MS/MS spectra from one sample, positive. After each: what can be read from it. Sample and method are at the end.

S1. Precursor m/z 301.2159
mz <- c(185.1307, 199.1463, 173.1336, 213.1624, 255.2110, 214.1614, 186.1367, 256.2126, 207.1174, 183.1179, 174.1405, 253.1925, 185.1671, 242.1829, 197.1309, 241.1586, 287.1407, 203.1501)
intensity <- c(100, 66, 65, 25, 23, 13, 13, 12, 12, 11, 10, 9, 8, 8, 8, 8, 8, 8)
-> The ion is C20H29O2+. This scan alone may not settle the call. Observed at 433 s.

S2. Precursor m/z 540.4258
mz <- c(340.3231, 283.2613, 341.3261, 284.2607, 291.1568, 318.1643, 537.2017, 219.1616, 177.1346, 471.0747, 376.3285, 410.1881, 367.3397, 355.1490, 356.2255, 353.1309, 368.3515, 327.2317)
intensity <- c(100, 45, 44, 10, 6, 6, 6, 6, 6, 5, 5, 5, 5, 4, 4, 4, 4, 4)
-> Ion formula probably C31H58NO6+. This scan alone may not settle the call. Observed at 453 s.

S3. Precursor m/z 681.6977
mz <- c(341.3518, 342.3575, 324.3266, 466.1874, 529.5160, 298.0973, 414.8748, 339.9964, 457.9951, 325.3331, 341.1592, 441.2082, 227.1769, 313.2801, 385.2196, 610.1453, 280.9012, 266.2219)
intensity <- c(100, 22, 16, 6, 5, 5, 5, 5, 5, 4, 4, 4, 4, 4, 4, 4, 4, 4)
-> Likely formula C21H44N2O ([2M+H]+, ion C42H89N4O2+). Another ion of the same compound would help confirm this. Confidence 0.80. Observed at 400 s.
Assigned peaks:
324.3266 C21H42NO+
325.3331 C19H41N4+
341.3518 C21H45N2O+

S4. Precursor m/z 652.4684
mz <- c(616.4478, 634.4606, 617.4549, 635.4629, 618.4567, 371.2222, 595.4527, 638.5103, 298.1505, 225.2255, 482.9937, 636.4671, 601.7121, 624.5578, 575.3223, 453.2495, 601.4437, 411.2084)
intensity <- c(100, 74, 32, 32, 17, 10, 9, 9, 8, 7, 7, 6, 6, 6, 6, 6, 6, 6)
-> Ion formula probably C39H62N3O5+. Confidence 0.57. Observed at 480 s.
Assigned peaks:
371.2222 C23H31O4+
616.4478 C39H58N3O3+ loss of 2 H2O
617.4549 C39H59N3O3+•

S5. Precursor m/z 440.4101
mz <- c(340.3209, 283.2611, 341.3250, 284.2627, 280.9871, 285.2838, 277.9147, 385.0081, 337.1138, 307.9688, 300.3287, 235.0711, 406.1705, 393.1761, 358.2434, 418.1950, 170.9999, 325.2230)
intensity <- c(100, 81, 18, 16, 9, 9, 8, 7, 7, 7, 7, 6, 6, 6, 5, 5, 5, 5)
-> Ion formula probably C27H54NO3+. This scan alone may not settle the call. Observed at 446 s.

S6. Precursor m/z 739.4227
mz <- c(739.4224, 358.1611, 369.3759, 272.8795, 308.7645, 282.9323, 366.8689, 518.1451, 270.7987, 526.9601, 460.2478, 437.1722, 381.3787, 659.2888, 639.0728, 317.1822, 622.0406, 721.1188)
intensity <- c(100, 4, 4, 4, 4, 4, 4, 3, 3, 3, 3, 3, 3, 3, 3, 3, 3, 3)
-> Ion formula probably C37H64NaO13+. Another ion of the same compound would help confirm this. Observed at 440 s.

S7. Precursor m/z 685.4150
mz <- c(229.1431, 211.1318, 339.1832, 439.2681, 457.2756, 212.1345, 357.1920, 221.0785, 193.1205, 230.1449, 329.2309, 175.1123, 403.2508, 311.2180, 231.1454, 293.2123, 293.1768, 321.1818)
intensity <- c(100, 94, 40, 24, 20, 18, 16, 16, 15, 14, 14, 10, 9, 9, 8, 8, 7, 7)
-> Ion formula probably C36H61O12+. Another ion of the same compound would help confirm this. Confidence 0.85. Observed at 477 s.
Assigned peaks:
175.1123 C12H15O+
211.1318 C12H19O3+
229.1431 C12H21O4+
329.2309 C18H33O5+
357.1920 C18H29O7+
439.2681 C24H39O7+

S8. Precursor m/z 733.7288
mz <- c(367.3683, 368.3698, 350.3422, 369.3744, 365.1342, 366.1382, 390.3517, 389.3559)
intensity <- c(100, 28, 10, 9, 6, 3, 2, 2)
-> Tentatively the lipid FA 19:1 amide of putrescine (C23H46N2O, [2M+H]+). Another ion of the same compound would help confirm this. Confidence 0.82. Observed at 407 s.
Assigned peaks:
350.3422 C23H44NO+
367.3683 C23H47N2O+

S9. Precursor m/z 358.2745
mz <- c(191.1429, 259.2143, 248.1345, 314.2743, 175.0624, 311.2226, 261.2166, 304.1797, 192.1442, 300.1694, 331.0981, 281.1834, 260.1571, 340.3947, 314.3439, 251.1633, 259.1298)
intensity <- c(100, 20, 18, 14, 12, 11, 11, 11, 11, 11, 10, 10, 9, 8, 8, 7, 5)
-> Ion formula probably C23H36NO2+. This scan alone may not settle the call. Confidence 0.84. Observed at 447 s.
Assigned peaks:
175.0624 C10H9NO2+•
191.1429 C13H19O+
311.2226 C21H29NO+•

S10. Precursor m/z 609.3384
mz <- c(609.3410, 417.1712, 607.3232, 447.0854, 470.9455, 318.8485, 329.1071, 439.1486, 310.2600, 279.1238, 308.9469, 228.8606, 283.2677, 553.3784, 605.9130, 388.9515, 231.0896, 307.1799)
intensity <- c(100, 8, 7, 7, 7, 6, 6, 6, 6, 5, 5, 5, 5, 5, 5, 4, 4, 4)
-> Ion formula probably C34H50NaO8+. Another ion of the same compound would help confirm this. Observed at 450 s.

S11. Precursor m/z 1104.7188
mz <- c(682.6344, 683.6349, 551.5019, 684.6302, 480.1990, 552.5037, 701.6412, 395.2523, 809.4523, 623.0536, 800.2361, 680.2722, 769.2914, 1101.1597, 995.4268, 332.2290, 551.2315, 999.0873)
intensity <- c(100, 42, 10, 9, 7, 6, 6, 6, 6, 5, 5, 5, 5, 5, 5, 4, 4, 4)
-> Ion formula probably C54H107NO19P+. This scan alone may not settle the call. Confidence 0.72. Observed at 436 s.
Candidates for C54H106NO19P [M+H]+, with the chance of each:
MIPC-D (C24), CCCCCCCCCCCCCCCCCCCCCC(O)C(O)C(=O)NC(COP(=O)(O)OC1C(O)C(O)C(O)C(O)C1OC1OC(CO)C(O)C(O)C1O)C(O)C(O)CCCCCCCCCCCCCC: 24%
not listed: 76%
Assigned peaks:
682.6344 C42H84NO5+
701.6412 C46H85O4+

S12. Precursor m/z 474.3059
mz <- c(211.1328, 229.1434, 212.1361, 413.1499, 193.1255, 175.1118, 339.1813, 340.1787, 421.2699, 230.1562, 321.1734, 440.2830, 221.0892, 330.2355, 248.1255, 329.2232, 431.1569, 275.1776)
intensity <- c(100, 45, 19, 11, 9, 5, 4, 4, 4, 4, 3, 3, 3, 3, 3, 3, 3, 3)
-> The ion is C24H44NO8+. This scan alone may not settle the call. Confidence 0.91. Observed at 410 s.
Assigned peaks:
175.1118 C12H15O+
211.1328 C12H19O3+
229.1434 C12H21O4+

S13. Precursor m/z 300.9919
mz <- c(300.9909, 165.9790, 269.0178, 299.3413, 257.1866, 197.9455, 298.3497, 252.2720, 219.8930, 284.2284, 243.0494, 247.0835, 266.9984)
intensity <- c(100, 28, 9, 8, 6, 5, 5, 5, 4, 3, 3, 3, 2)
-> Ion formula probably C14H9N2S3+. This scan alone may not settle the call. Observed at 414 s.

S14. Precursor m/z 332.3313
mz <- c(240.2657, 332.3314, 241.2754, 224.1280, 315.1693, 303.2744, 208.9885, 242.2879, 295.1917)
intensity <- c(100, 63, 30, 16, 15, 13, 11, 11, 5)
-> The ion is C23H42N+. This scan alone may not settle the call. Much of the strong signal is not assigned to this ion. Observed at 431 s.

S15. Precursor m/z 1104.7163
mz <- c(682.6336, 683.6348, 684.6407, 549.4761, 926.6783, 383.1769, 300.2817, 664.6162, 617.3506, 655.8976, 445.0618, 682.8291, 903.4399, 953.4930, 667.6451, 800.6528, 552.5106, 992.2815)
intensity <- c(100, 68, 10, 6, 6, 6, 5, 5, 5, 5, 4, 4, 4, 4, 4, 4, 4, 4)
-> Likely formula C54H106NO19P ([M+H]+, ion C54H107NO19P+). Confidence 0.74. Observed at 467 s.
Candidates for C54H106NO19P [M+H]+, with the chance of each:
MIPC-D (C24), CCCCCCCCCCCCCCCCCCCCCC(O)C(O)C(=O)NC(COP(=O)(O)OC1C(O)C(O)C(O)C(O)C1OC1OC(CO)C(O)C(O)C1O)C(O)C(O)CCCCCCCCCCCCCC: 38%
not listed: 62%
Assigned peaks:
383.1769 C23H28O3P+
682.6336 C42H84NO5+
800.6528 C46H91NO7P+
926.6783 C48H96NO15+

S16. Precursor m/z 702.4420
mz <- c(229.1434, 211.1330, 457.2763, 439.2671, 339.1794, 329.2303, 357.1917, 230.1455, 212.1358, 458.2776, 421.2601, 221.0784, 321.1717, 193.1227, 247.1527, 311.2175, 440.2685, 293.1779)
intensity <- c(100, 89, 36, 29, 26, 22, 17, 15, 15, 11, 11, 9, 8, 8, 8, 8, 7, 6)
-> Likely formula C36H60O12 ([M+NH4]+, ion C36H64NO12+). Confidence 0.86. Observed at 476 s.
Assigned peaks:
193.1227 C12H17O2+
211.1330 C12H19O3+
229.1434 C12H21O4+
247.1527 C12H23O5+
339.1794 C18H27O6+
357.1917 C18H29O7+
421.2601 C24H37O6+
439.2671 C24H39O7+

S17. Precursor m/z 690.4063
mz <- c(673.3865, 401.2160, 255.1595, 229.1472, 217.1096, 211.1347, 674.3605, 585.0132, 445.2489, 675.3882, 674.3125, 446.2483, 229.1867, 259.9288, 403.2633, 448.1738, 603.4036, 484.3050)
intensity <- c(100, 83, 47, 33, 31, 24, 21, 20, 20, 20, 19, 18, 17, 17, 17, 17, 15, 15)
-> The ion is C34H60NO13+. This scan alone may not settle the call. Observed at 428 s.

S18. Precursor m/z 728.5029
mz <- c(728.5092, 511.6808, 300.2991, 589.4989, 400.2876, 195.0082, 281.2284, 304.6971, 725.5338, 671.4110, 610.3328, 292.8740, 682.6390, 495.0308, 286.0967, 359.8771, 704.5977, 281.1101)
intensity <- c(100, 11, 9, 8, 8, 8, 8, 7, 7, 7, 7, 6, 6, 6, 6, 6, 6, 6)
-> Ion formula probably C41H71NNaO8+. Another ion of the same compound would help confirm this. Observed at 482 s.

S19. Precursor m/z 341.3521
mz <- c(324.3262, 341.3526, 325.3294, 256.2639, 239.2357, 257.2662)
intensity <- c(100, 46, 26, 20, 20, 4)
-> Ion formula probably C21H45N2O+. This scan alone may not settle the call. Confidence 0.73. Observed at 399 s.
Candidates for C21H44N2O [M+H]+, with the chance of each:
N-(3-aminopropyl)octadecanamide, CCCCCCCCCCCCCCCCCC(=O)NCCCN: 11%
not listed: 89%
Assigned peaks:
239.2357 C16H31O+
256.2639 C16H34NO+ loss of C5H11N
324.3262 C21H42NO+ loss of NH3
341.3526 C21H45N2O+ precursor

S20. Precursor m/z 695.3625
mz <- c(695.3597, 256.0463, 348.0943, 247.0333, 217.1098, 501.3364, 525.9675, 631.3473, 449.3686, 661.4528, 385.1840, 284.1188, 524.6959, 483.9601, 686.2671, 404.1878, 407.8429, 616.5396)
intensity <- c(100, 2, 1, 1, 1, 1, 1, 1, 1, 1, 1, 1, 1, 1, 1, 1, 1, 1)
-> Ion formula probably C34H56NaO13+. Another ion of the same compound would help confirm this. Observed at 427 s.

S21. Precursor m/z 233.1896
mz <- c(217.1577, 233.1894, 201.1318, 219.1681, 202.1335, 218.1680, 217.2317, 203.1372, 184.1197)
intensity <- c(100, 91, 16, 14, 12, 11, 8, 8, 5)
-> Likely formula C16H24O ([M+H]+, ion C16H25O+). This scan alone may not settle the call. Confidence 0.80. Observed at 432 s.
Assigned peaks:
217.1577 C15H21O+ loss of CH4
233.1894 C16H25O+ precursor

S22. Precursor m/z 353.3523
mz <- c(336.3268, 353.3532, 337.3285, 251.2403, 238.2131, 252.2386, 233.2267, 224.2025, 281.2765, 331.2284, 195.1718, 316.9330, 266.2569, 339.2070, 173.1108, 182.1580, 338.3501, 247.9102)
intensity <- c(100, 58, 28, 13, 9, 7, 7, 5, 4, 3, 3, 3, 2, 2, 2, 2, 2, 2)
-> Tentatively the lipid FA 18:1 amide of putrescine (C22H44N2O, [M+H]+). This scan alone may not settle the call. Confidence 0.69. Observed at 392 s.
Assigned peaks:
336.3268 C22H42NO+ loss of NH3
353.3532 C22H45N2O+ precursor

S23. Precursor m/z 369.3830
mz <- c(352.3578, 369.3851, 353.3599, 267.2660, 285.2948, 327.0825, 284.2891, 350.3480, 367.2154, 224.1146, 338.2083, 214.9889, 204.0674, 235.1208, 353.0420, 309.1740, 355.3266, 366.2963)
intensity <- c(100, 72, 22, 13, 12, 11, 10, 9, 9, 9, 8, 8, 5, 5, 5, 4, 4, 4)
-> Tentatively N-(10-aminodecyl)tridecanamide, CCCCCCCCCCCCC(=O)NCCCCCCCCCCN or a related isomer (C23H48N2O, [M+H]+). Confidence 0.51. Observed at 440 s.
Candidates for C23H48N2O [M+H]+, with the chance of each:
N-(10-aminodecyl)tridecanamide, CCCCCCCCCCCCC(=O)NCCCCCCCCCCN: 8%
N-(3-aminopropyl)icosanamide, CCCCCCCCCCCCCCCCCCCC(=O)NCCCN (in silico): 8%
not listed: 84%
Assigned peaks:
352.3578 C23H46NO+ loss of NH3
369.3851 C23H49N2O+ precursor

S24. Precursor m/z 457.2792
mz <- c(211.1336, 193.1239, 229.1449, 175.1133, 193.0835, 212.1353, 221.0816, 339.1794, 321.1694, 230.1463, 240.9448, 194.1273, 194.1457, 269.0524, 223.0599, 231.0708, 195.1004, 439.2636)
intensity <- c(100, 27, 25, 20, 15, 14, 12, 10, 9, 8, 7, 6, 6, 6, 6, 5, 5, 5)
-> The ion is C24H41O8+. This scan alone may not settle the call. Confidence 0.93. Observed at 410 s.
Assigned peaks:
195.1004 C11H15O3+
211.1336 C12H19O3+
221.0816 C12H13O4+
223.0599 C11H11O5+
339.1794 C18H27O6+

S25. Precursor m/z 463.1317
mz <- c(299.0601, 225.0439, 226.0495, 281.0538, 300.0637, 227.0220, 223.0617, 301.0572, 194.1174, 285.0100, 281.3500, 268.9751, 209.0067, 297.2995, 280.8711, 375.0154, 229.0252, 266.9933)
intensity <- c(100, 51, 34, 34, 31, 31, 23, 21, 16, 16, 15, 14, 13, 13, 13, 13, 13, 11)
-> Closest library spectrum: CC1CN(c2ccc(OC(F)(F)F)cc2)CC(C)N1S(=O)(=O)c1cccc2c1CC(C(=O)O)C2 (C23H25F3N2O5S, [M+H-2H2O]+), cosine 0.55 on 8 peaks; too weak to name it. Observed at 471 s.

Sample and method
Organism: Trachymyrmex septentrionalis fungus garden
Instrument: maXis
Study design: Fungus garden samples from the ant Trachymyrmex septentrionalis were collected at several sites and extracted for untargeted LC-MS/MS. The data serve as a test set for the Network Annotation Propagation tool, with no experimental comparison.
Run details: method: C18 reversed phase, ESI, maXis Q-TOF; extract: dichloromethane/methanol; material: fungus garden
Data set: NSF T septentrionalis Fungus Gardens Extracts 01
